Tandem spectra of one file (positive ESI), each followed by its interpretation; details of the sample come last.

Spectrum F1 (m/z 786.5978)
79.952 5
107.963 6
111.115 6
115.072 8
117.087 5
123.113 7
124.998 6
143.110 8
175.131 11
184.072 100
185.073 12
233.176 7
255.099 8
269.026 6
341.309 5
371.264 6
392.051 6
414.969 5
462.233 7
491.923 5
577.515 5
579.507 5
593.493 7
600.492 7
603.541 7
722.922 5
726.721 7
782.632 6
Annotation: Tentative composition C44H85NO8P+. Elutes at 389 s.

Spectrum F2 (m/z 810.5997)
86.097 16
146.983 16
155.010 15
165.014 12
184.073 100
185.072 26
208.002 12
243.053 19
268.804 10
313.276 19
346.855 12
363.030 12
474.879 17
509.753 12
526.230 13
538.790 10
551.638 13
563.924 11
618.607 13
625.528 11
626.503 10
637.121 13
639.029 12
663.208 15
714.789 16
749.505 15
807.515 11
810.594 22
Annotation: C46H85NO8P+; most likely C46H84NO8P as [M+H]+. No structure assigned. Likely class: Glycerophospholipids. Elutes at 396 s.

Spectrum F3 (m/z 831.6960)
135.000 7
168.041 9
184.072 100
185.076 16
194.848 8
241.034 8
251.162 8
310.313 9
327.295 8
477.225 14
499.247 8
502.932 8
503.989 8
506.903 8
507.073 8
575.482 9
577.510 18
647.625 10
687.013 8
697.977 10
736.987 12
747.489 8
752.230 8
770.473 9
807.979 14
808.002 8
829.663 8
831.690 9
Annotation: Tentative composition C47H96N2O7P+. Elutes at 412 s.

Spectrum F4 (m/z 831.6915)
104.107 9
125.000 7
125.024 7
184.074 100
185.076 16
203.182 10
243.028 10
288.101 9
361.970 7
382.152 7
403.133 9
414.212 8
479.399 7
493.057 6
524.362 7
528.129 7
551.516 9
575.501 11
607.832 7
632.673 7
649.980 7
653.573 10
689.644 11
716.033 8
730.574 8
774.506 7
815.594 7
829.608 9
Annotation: Tentative composition C47H96N2O7P+. A better scan would help confirm this. Elutes at 415 s.

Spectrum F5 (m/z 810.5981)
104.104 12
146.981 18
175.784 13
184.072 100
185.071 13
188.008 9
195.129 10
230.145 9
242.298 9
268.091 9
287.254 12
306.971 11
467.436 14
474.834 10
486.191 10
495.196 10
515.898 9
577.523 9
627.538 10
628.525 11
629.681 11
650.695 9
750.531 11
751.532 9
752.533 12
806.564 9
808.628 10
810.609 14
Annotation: Likely the lipid PC 38:4 (C46H84NO8P, [M+H]+). Elutes at 422 s.

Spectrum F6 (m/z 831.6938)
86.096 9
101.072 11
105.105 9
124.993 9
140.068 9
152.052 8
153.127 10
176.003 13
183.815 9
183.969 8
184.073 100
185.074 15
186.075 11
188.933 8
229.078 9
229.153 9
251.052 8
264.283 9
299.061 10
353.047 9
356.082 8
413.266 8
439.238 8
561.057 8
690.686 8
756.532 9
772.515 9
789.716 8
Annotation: Tentative composition C47H96N2O7P+. Elutes at 428 s.

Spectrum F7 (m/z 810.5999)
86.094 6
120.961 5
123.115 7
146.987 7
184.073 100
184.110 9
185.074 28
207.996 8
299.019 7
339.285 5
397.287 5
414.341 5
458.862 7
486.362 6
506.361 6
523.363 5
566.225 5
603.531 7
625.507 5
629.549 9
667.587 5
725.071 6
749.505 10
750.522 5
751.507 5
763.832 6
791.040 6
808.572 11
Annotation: Likely the lipid PC 38:4 (C46H84NO8P, [M+H]+). Elutes at 433 s.

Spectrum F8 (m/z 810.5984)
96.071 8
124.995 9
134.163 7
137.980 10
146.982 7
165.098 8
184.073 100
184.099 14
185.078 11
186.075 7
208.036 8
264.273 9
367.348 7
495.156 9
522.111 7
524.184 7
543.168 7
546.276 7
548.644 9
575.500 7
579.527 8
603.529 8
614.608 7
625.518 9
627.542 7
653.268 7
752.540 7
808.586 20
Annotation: C46H85NO8P+; most likely C46H84NO8P as [M+H]+. No structure assigned. Elutes at 434 s.

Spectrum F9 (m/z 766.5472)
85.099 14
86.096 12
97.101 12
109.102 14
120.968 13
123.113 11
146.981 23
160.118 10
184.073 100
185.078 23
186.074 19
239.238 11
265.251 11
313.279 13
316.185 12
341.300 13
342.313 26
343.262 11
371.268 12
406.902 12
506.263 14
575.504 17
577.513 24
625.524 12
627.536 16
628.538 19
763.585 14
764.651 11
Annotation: Mass differences fit C2H8NO4P to 625.524. Small ions: 109.102 C8H13+, 97.101 C7H13+, 86.096 C5H12N+. Elutes at 442 s.

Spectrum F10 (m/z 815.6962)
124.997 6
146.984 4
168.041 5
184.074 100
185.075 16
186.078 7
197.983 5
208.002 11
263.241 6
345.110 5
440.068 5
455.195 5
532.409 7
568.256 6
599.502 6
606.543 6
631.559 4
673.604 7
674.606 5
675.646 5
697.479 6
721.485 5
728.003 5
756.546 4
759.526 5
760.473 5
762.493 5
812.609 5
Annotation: Likely the lipid SM 42:1;O2 (C47H95N2O6P, [M+H]+). Elutes at 446 s.

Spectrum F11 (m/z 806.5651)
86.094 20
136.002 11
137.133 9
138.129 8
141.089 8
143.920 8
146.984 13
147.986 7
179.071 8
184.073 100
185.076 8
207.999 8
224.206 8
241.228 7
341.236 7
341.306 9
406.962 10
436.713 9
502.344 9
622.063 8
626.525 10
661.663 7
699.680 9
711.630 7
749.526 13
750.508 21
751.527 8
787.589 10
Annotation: Likely the lipid PC 38:6 (C46H80NO8P, [M+H]+). Elutes at 448 s.

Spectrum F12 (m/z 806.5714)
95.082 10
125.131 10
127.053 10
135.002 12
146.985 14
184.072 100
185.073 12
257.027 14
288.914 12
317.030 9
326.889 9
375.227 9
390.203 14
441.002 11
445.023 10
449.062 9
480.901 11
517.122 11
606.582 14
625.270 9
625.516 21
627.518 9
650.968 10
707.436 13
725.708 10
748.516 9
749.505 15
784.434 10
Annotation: Likely the lipid PC 38:6 (C46H80NO8P, [M+H]+). Elutes at 450 s.

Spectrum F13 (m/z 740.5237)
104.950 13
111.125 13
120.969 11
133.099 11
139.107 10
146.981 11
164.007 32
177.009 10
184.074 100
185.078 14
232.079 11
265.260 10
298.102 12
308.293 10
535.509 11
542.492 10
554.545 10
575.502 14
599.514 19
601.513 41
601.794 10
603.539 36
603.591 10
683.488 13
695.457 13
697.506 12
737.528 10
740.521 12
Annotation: Tentative composition C41H75NO8P+. Likely class: Glycerophospholipids. Elutes at 485 s.

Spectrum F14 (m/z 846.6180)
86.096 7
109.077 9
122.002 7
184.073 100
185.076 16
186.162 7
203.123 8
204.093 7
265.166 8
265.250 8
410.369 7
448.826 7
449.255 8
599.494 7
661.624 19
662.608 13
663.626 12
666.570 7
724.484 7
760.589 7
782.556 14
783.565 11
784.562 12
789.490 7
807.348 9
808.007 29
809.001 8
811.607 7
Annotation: Likely the lipid PC 38:2;O2 (C46H88NO10P, [M+H]+). Elutes at 539 s.

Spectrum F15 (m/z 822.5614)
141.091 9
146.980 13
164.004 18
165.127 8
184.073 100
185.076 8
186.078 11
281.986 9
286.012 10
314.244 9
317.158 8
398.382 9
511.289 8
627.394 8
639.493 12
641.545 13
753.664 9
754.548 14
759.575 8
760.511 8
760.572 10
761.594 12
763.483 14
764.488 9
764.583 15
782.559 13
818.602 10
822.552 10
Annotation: Mass differences fit C3H9N to 763.483. C46H81NO9P+; most likely C46H80NO9P as [M+H]+. No structure assigned. Likely class: Glycerophospholipids. Elutes at 565 s.

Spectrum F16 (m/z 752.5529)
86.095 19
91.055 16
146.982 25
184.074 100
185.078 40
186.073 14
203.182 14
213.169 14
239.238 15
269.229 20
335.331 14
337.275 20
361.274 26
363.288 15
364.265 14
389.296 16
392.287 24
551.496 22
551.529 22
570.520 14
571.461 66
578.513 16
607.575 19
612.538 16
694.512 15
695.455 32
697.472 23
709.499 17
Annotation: Small ions: 91.055 C7H7+, 86.095 C5H12N+. Possible markers: 91.055 (benzyl or tropylium). Elutes at 567 s.

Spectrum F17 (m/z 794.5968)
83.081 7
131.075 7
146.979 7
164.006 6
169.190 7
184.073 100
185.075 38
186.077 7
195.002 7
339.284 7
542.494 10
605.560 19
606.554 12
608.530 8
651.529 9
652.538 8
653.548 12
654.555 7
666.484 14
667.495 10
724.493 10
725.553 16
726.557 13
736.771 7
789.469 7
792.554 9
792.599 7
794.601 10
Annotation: No confident match or formula. Elutes at 581 s.

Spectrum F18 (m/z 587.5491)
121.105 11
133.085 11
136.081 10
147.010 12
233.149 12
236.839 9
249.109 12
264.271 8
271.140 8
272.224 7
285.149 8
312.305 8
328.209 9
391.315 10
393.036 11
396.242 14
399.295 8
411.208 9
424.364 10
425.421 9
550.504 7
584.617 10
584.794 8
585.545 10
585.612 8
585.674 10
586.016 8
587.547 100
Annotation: Composition C36H72N2NaO2+; not identified further. Another ion of the same compound would help confirm this. Elutes at 614 s.

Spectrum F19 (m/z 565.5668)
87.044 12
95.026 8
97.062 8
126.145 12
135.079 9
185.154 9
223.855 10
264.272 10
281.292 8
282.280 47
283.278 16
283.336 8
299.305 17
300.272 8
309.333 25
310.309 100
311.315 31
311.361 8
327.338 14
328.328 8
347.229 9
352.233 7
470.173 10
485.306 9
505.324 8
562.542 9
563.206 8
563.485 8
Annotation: Tentative composition C36H73N2O2+. Elutes at 616 s.
Candidates for C36H72N2O2 [M+H]+, with the chance of each: N-[2-(hexadecanoylamino)ethyl]octadecanamide, CCCCCCCCCCCCCCCCCC(=O)NCCNC(=O)CCCCCCCCCCCCCCC: 0.20 | N-[4-(hexadecanoylamino)butyl]hexadecanamide, CCCCCCCCCCCCCCCC(=O)NCCCCNC(=O)CCCCCCCCCCCCCCC: 0.06 | none of these: 0.74

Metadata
Instrument: maXis
Run type: blank
Dataset: 3D WinCF Tubes
MassIVE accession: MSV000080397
